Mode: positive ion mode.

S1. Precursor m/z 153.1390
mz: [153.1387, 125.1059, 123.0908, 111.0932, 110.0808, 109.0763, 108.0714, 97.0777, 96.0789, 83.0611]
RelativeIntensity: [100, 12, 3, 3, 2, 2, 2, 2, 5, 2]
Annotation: Composition C9H17N2+; not identified further. A better scan would help confirm this. RT = 728 s

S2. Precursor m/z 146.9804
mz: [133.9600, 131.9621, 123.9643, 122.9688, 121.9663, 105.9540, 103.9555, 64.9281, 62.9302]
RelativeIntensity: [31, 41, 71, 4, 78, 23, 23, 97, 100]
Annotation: Likely inorganic or metal-containing ion. Estimated probability 0.80. RT = 729 s

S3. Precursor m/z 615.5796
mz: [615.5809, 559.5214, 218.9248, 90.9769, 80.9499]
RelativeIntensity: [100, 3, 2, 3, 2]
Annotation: Composition C38H76N2NaO2+; not identified further. This ion alone may not settle the call. RT = 721 s

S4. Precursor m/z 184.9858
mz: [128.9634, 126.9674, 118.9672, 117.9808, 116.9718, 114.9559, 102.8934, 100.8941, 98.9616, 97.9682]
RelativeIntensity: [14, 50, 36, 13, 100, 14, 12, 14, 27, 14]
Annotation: Likely inorganic or metal-containing ion. Estimated probability 0.80. RT = 735 s

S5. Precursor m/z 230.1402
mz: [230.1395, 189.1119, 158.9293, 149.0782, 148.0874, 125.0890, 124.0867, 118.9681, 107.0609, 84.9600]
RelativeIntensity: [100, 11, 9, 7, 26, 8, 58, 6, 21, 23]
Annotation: Tentative composition C12H16N5+. A better scan would help confirm this. Estimated probability 0.88. RT = 737 s

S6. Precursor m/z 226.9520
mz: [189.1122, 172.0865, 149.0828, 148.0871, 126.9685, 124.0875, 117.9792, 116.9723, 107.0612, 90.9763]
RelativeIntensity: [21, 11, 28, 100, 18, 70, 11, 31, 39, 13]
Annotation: Likely inorganic or metal-containing ion. A better scan would help confirm this. Estimated probability 0.77. RT = 731 s

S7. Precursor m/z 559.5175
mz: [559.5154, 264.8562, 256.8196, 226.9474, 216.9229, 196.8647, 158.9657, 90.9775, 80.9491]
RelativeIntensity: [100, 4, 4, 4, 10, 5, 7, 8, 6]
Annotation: Likely inorganic or metal-containing ion. Estimated probability 0.80. RT = 725 s

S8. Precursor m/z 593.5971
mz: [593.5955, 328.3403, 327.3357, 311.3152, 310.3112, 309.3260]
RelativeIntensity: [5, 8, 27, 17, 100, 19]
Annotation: [M+H]+ of C38H76N2O2; probably CCCCCCCCCCCCCCCCCC(=O)NCCNC(=O)CCCCCCCCCCCCCCCCC or a near isomer. Class: Fatty Acyls. Estimated probability 0.75. RT = 726 s.
Candidates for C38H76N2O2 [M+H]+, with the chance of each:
CCCCCCCCCCCCCCCCCC(=O)NCCNC(=O)CCCCCCCCCCCCCCCCC, p=0.75
not listed, p=0.25

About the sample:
Organism or sample type: Acinonyx jubatus
Mass spectrometer: maXis
Study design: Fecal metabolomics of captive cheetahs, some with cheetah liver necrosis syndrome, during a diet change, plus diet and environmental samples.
This injection: material: feces; treatment: pre-transition diet; health: healthy
Study: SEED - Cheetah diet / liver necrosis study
Keywords: cheetah, liver, diet, food, fecal
